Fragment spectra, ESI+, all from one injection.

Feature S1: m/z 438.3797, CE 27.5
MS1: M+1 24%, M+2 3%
57.0708 4
71.0863 3
80.9486 9
85.1018 4
89.0604 99
90.9774 7
97.0071 14
107.0709 7 C4H11O3+
107.1102 3
107.9674 5
133.0863 100
149.1177 14 C7H17O3+
151.0970 10 C6H15O4+
158.9648 6
164.9210 14
177.1125 18
195.1234 7 C8H19O5+
227.2007 4
239.1495 58 C10H23O6+ (loss of C13H29N)
245.1282 3
Assignment: C23H52NO6+; most likely C23H48O6 as [M+NH4]+. No structure assigned. Elutes at 235 s.
Ranked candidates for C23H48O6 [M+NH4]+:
- 2-[2-[2-[2-(2-tridecoxyethoxy)ethoxy]ethoxy]ethoxy]ethanol, CCCCCCCCCCCCCOCCOCCOCCOCCOCCO, p=13%
- CCCCCCCCCCCC(C)OCCOCCOCCOCCOCCO (in silico), p=8%
- CCCCCCCC(CCCCC)OCCOCCOCCOCCOCCO, p=3%
- something else, p=76%

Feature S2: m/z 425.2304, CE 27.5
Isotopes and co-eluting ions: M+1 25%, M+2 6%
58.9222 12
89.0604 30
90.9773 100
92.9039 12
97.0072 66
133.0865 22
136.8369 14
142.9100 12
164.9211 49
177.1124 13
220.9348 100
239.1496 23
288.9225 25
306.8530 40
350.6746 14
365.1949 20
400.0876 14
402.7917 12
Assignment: Composition C21H38KO6+; not identified further. This ion alone may not settle the call. Some main peaks are unassigned, so the spectrum may be mixed. Elutes at 235 s.

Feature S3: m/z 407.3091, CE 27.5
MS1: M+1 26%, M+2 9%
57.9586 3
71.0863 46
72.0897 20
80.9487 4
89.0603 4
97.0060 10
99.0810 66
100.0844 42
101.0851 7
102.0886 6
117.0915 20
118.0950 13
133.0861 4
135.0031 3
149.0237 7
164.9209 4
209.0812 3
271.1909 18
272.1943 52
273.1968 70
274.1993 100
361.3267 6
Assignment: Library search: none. No formula scored well. Fragments with one fitting formula: 117.0915 C6H13O2+, 99.0810 C6H11O+. Elutes at 238 s.

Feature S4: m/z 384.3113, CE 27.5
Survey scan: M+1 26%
57.0708 60 C4H9+
57.9341 7
71.0863 100 C5H11+
85.1019 91 C6H13+
97.0065 30
97.1020 8 C7H13+
132.1581 8
133.0649 14 C9H9O+
149.0964 67 C10H13O+
149.1330 9 C11H17+
156.1868 8
164.9208 15
177.0915 83 C11H13O2+
180.8947 8
196.2141 7
213.8074 8
259.2064 16
303.3059 10
321.3159 16
338.3412 20
Assignment: Tentative composition C22H42NO4+. Elutes at 238 s.

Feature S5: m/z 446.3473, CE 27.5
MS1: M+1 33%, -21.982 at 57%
60.0817 100 C3H10N+
65.8994 8
65.9014 15
97.0083 7
106.9512 4
164.9208 10
310.8517 4
Assignment: Tentative composition C22H49NNaO6+. This ion alone may not settle the call. Elutes at 239 s.

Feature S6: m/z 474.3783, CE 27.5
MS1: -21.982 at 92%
70.0660 6 C4H8N+
88.0764 100 C4H10NO+
88.1128 93 C5H14N+
97.0082 4
164.9207 3
222.8794 4
Assignment: Tentative composition C24H53NNaO6+. This ion alone may not settle the call. Elutes at 239 s.

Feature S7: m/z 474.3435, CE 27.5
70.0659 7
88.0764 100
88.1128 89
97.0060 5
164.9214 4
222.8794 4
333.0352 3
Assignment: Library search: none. Tentative formulas, best first: C25H48NO7+ 0.47. Fragments with one fitting formula: 88.1128 C5H14N+, 88.0764 C4H10NO+. The spectrum may be mixed. Elutes at 240 s.

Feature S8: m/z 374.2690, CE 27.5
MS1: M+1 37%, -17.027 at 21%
57.0708 17 C4H9+
121.0288 24 C7H5O2+
164.9209 4
177.0914 42 C11H13O2+ (loss of C12H23NO)
245.1177 81 C15H17O3+ (loss of C8H19N)
301.1804 100 C19H25O3+ (loss of C4H11N)
305.1755 6
306.8522 3
357.2436 6 C23H33O3+ (loss of NH3)
361.2377 12
Assignment: C23H36NO3+; most likely C23H32O3 as [M+NH4]+. No structure assigned. Elutes at 243 s.

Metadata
Organism: Homo sapiens
Instrument: Thermo Q Exactive Orbitrap
Study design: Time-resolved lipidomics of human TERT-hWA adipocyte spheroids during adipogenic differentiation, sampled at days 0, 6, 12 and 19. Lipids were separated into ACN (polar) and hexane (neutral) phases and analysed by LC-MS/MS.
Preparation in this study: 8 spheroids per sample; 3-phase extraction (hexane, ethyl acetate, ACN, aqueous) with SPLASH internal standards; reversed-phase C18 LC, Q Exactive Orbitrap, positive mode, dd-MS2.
Sample metadata: material: Adipocyte spheroids; method: hexane phase; reversed phase C18; positive mode; time: day 0; strain: TERT-hWA; treatment: adipogenic differentiation cocktail; extract: hexane phase
Project: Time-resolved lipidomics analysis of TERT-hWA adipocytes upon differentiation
